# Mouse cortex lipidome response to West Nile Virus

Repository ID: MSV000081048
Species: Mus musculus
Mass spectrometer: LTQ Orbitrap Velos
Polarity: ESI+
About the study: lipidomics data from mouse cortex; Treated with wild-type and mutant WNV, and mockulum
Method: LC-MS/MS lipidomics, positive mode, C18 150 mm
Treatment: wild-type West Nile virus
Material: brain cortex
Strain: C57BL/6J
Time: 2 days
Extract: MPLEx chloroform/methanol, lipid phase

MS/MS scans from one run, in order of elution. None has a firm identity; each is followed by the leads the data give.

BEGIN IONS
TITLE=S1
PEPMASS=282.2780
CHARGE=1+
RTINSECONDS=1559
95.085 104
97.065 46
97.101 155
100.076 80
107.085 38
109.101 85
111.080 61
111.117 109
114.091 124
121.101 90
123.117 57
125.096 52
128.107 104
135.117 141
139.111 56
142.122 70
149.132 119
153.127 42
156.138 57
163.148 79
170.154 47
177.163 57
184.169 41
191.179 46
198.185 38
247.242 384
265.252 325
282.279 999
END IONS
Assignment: Tentatively the lipid FA 18:1 amide (C18H35NO, [M+H]+). (p = 0.53).
Peak assignments: 95.085: C7H11+ | 97.065: C6H9O+ | 97.101: C7H13+ | 100.076: C5H10NO+ | 107.085: C8H11+ | 109.101: C8H13+ | 111.080: C7H11O+ | 111.117: C8H15+ | 114.091: C6H12NO+ | 121.101: C9H13+ | 123.117: C9H15+ | 125.096: C8H13O+ | 128.107: C7H14NO+ | 135.117: C10H15+ | 139.111: C9H15O+ | 142.122: C8H16NO+ | 149.132: C11H17+ | 153.127: C10H17O+ | 156.138: C9H18NO+ | 170.154: C10H20NO+ | 184.169: C11H22NO+ (loss of C7H14) | 198.185: C12H24NO+ (loss of C6H12) | 247.242: C18H31+ (loss of H2O + NH3) | 265.252: C18H33O+ (loss of NH3) | 282.279: C18H36NO+ precursor

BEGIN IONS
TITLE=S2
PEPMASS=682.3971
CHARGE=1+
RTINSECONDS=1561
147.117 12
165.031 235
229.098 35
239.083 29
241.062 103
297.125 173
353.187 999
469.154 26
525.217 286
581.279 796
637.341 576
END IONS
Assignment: Precursor loses C2H7N to 637.341.

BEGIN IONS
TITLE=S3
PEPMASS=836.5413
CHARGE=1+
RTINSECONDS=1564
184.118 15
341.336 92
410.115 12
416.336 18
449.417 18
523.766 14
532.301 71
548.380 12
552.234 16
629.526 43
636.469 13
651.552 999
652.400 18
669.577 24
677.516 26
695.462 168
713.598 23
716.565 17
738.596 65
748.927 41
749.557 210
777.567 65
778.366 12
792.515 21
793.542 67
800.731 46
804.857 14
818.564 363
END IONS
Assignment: Composition C46H79NO10P+; not identified further. Likely class: Glycerophospholipids. A better scan would help confirm this. (p = 0.95).
Peak assignments: 532.301: C26H47NO8P+ | 651.552: C40H75O6+ | 695.462: C39H68O8P+

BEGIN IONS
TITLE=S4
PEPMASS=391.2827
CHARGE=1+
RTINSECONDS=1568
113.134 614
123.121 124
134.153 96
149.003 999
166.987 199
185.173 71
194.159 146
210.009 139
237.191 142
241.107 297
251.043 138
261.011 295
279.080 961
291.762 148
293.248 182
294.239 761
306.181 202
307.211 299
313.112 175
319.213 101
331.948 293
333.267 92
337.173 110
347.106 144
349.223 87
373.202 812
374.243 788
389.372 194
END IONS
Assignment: Ion formula probably C24H39O4+.

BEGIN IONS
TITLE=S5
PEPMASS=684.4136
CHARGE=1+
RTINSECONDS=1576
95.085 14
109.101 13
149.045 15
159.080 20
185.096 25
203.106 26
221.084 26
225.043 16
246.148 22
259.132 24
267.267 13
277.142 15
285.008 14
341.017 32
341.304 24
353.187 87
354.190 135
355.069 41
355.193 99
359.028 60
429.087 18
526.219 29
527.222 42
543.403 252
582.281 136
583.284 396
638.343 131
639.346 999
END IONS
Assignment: Ion formula probably C32H62NO14+. The call may need more than this one scan.

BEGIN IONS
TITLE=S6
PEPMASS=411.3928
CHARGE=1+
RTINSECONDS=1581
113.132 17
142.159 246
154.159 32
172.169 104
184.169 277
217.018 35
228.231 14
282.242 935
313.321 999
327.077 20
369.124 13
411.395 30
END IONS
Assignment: Ion C25H51N2O2+, likely [M+H]+ of C25H50N2O2; structure open. Likely class: Fatty Acyls. (p = 0.72).
Peak assignments: 142.159: C9H20N+ | 172.169: C10H22NO+ | 184.169: C11H22NO+ | 282.242: C17H32NO2+ | 313.321: C19H41N2O+ (loss of C6H10O) | 411.395: C25H51N2O2+ precursor

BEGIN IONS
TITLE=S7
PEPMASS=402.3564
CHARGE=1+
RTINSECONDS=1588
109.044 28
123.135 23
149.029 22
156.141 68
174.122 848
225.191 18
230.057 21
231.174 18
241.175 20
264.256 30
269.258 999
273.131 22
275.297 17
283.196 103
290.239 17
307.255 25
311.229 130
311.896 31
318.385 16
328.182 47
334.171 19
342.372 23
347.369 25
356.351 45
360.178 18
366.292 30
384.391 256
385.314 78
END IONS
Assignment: Composition C23H48NO4+; not identified further. A better scan would help confirm this.

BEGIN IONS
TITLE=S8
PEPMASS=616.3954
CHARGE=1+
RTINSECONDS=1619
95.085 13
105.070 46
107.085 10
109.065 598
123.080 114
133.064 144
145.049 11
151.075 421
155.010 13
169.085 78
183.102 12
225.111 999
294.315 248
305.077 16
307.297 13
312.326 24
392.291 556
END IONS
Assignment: Ion formula probably C32H59NO8P+.
Peak assignments: 105.070: C8H9+ | 109.065: C7H9O+ | 123.080: C8H11O+ | 133.064: C9H9O+ | 151.075: C9H11O2+ | 169.085: C9H13O3+ | 225.111: C12H17O4+ | 294.315: C20H40N+ | 392.291: C20H43NO4P+

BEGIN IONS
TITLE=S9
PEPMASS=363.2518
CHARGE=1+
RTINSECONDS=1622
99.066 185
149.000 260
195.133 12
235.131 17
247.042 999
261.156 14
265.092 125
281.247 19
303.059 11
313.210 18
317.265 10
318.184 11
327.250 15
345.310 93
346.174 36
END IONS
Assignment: Composition C22H35O4+; not identified further. A better scan would help confirm this. Some main peaks are unassigned, so the spectrum may be mixed.

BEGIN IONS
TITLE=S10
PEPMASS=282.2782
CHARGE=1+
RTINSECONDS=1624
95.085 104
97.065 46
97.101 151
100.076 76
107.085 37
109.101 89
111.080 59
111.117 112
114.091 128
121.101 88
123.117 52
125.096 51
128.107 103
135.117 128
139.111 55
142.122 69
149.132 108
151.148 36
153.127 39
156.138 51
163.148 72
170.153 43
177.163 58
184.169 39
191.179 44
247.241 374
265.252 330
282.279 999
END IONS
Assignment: Tentatively the lipid FA 18:1 amide (C18H35NO, [M+H]+). (p = 0.53).
Peak assignments: 95.085: C7H11+ | 97.065: C6H9O+ | 97.101: C7H13+ | 100.076: C5H10NO+ | 107.085: C8H11+ | 109.101: C8H13+ | 111.080: C7H11O+ | 111.117: C8H15+ | 114.091: C6H12NO+ | 121.101: C9H13+ | 123.117: C9H15+ | 125.096: C8H13O+ | 128.107: C7H14NO+ | 135.117: C10H15+ | 139.111: C9H15O+ | 142.122: C8H16NO+ | 149.132: C11H17+ | 151.148: C11H19+ | 153.127: C10H17O+ | 156.138: C9H18NO+ | 170.153: C10H20NO+ | 184.169: C11H22NO+ (loss of C7H14) | 247.241: C18H31+ (loss of H2O + NH3) | 265.252: C18H33O+ (loss of NH3) | 282.279: C18H36NO+ precursor

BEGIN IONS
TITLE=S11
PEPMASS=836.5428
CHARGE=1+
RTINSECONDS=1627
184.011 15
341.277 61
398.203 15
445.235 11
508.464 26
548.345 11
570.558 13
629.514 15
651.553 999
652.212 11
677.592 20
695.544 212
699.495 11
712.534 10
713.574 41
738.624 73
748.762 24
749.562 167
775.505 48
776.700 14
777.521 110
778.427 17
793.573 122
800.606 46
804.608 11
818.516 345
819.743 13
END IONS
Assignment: Ion formula probably C46H79NO10P+. A better scan would help confirm this. (p = 0.69).
Peak assignments: 651.553: C40H75O6+

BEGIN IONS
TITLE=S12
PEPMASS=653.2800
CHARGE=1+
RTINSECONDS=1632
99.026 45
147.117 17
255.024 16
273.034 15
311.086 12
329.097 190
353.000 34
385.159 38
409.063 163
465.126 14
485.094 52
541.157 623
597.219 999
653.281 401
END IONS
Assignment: Precursor loses C4H8 to 597.219. Formula candidates: C36H42N2NaO8+ (95% of fragment height).

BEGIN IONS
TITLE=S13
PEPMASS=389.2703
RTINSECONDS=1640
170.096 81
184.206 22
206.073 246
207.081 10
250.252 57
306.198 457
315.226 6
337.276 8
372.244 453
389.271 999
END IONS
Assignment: Precursor loses NH3 to 372.244. Fragments with one fitting formula: 170.096 C12H12N+. Formula candidates: C24H38ClN2+ (97% of fragment height).

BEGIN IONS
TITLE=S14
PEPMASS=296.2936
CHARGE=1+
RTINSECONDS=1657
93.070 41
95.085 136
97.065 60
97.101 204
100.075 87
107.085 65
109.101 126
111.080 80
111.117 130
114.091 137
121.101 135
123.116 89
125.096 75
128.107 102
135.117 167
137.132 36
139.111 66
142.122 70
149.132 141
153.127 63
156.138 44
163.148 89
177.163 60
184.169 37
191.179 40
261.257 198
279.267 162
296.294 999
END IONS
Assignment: Ion C19H38NO+, likely [M+H]+ of C19H37NO; structure open. Likely class: Fatty Acyls. (p = 0.88).
Peak assignments: 93.070: C7H9+ | 95.085: C7H11+ | 97.065: C6H9O+ | 97.101: C7H13+ | 100.075: C5H10NO+ | 107.085: C8H11+ | 109.101: C8H13+ | 111.080: C7H11O+ | 111.117: C8H15+ | 114.091: C6H12NO+ | 121.101: C9H13+ | 123.116: C9H15+ | 125.096: C8H13O+ | 128.107: C7H14NO+ | 135.117: C10H15+ | 137.132: C10H17+ | 139.111: C9H15O+ | 142.122: C8H16NO+ | 149.132: C11H17+ | 153.127: C10H17O+ | 156.138: C9H18NO+ | 184.169: C11H22NO+ | 261.257: C19H33+ (loss of H2O + NH3) | 279.267: C19H35O+ (loss of NH3) | 296.294: C19H38NO+ precursor

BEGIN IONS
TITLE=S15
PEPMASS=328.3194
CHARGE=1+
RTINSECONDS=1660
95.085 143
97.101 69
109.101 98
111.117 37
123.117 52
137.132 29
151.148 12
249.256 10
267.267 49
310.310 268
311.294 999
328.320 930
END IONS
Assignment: [M+H]+ of C20H41NO2; probably NAE 18:0, CCCCCCCCCCCCCCCCCC(=O)NCCO or a near isomer. Likely class: Organonitrogen compounds. (p = 0.70).
Possible structures for C20H41NO2 [M+H]+ (probability): NAE 18:0, CCCCCCCCCCCCCCCCCC(=O)NCCO: 0.70 | other: 0.30
Peak assignments: 95.085: C7H11+ | 97.101: C7H13+ | 109.101: C8H13+ | 123.117: C9H15+ | 267.267: C18H35O+ (loss of C2H7NO) | 310.310: C20H40NO+ (loss of H2O) | 311.294: C20H39O2+ (loss of NH3) | 328.320: C20H42NO2+ precursor

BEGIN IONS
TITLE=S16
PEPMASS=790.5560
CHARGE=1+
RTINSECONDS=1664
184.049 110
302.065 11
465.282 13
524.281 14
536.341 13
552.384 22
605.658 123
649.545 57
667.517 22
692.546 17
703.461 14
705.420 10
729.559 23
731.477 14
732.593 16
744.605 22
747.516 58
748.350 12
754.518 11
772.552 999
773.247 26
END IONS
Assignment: Ion formula probably C42H81NO10P+. A better scan would help confirm this.

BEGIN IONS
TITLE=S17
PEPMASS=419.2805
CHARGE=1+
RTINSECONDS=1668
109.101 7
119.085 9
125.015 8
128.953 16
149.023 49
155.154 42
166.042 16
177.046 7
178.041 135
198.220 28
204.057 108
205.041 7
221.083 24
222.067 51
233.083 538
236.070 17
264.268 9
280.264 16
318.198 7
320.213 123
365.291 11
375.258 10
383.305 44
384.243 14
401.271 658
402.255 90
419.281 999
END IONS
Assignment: Precursor loses NH3 to 402.255, H2O to 401.271. Formula candidates: C25H40ClN2O+ (89% of fragment height). The first would be C25H39ClN2O as [M+H]+. Assuming C25H40ClN2O+: fragments: 402.255 C25H37ClNO+, 401.271 C25H38ClN2+, 383.305 C25H39N2O+, 320.213 C20H31ClN+, 233.083 C13H14ClN2+, 222.067 C12H13ClNO+, 204.057 C12H11ClN+, 198.220 C13H28N+, 178.041 C10H9ClN+, 155.154 C9H19N2+.

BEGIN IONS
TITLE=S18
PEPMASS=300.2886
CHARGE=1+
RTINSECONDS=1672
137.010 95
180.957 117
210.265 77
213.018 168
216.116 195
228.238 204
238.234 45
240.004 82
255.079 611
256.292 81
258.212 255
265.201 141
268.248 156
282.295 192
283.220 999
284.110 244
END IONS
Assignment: Composition C18H38NO2+; not identified further. Some main peaks are unassigned, so the spectrum may be mixed.

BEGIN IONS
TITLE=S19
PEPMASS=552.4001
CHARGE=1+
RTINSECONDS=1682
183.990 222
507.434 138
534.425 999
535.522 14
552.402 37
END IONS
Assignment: Ion formula probably C28H59NO7P+. A better scan would help confirm this. Some main peaks are unassigned, so the spectrum may be mixed.
